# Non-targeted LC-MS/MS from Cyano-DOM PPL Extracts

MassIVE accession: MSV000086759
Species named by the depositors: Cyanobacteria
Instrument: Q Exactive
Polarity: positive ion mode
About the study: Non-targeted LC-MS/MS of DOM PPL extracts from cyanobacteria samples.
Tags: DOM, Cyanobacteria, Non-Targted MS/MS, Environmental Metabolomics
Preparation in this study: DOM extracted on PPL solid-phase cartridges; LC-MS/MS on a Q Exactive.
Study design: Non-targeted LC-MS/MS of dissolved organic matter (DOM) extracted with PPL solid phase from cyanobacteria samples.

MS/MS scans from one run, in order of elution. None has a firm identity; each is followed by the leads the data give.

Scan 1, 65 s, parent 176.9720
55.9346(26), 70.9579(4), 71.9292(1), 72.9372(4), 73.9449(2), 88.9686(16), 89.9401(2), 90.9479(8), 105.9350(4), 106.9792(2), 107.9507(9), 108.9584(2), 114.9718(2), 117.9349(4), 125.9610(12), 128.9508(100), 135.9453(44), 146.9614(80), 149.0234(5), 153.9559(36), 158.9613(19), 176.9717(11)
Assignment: Reads as inorganic or metal-containing ion.

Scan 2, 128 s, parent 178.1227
55.9346(1), 58.0654(14) C3H8N+, 59.0731(1), 72.9371(1), 90.9478(1), 91.0544(7) C7H7+ (C4H9NO lost), 113.9639(3), 116.0707(1), 119.0493(35) C8H7O+ (C3H9N lost), 125.9608(1), 128.9507(1), 129.9525(2), 131.9742(2), 133.0648(1), 135.9452(1), 136.9466(1), 141.9590(1), 146.9616(1), 147.9634(2), 154.9569(1), 159.9701(2), 178.1226(100) precursor
Assignment: Likely formula C11H15NO ([M+H]+, ion C11H16NO+). This scan alone may not settle the call.

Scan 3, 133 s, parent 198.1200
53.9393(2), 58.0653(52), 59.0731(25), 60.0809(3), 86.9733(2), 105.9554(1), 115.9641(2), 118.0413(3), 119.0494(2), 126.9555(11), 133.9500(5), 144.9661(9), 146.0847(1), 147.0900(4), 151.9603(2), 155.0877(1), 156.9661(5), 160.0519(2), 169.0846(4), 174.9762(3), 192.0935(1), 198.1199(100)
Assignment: By mass alone: 60.0809 C3H10N+, 58.0653 C3H8N+.

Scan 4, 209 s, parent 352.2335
55.0545(17) C4H7+, 58.0654(10) C3H8N+, 59.0494(18) C3H7O+, 69.0700(11) C5H9+, 71.0493(15) C4H7O+, 83.0494(10) C5H7O+, 89.0601(9) C4H9O2+, 97.0652(88) C6H9O+, 99.0444(100) C5H7O2+, 101.0601(68) C5H9O2+, 111.0810(18) C7H11O+, 113.0599(27) C6H9O2+, 115.0759(19) C6H11O2+, 123.0801(23) C8H11O+, 125.0598(31) C7H9O2+, 131.0703(47) C6H11O3+, 139.0756(13) C8H11O2+, 141.0547(10) C7H9O3+, 221.0972(19), 249.0905(25), 265.0871(31), 352.2323(32) precursor
Assignment: Ion formula probably C16H34NO7+.

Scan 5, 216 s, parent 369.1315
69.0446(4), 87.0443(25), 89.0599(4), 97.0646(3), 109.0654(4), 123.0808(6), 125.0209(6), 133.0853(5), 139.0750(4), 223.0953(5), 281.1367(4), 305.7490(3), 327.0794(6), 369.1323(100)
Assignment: Formula candidates: C19H22NaO6+, score 0.24. By mass alone: 109.0654 C7H9O+, 89.0599 C4H9O2+, 87.0443 C4H7O2+, 69.0446 C3H5N2+. Commonly read as 89.0599 (polyethylene glycol unit), though other structures fit.

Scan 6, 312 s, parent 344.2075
71.0492(16) C4H7O+, 74.0965(93), 89.0600(18) C4H9O2+, 95.0858(20) C7H11+, 97.0651(59) C6H9O+, 99.0444(53) C5H7O2+, 101.0602(20) C5H9O2+, 109.0651(49) C7H9O+, 111.0442(20) C6H7O2+, 111.0806(37) C7H11O+, 113.0600(28) C6H9O2+, 123.0806(47) C8H11O+, 137.0960(18) C9H13O+, 151.0751(16) C9H11O2+, 166.9455(18), 169.0859(36) C9H13O3+, 194.9406(100), 212.9511(70), 217.9569(89), 235.9675(31), 309.1698(19) C17H25O5+ (H2O + NH3 lost), 327.1816(19) C17H27O6+ (NH3 lost)
Assignment: The ion is C17H30NO6+.

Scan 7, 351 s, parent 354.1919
57.0702(6) C4H9+, 59.0494(8) C3H7O+, 67.0544(12) C5H7+, 72.0574(4), 74.0965(18), 85.0652(5) C5H9O+, 87.0443(9) C4H7O2+, 101.0603(6) C5H9O2+, 103.0764(4) C5H11O2+, 107.0858(5) C8H11+, 109.0654(5) C7H9O+, 111.0443(4) C6H7O2+, 113.0603(10) C6H9O2+, 116.0534(6), 123.0810(6) C8H11O+, 137.0596(100) C8H9O2+, 138.0312(4), 138.0555(9), 142.0863(6), 152.0709(8) C8H10NO2+, 153.0547(49) C8H9O3+, 248.9014(4)
Assignment: Likely formula C18H24O6 ([M+NH4]+, ion C18H28NO6+).
Possible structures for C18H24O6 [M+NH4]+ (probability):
  CC=C1C(OC)OC(OC)CC1C(=O)CCc1ccc(O)c(O)c1, p=17%
  Penisclerotiorin A, COC1=C(C)C(=O)C(O)C(C)(OC)C1Oc1cc(C)cc(O)c1C, p=9%
  not listed, p=74%
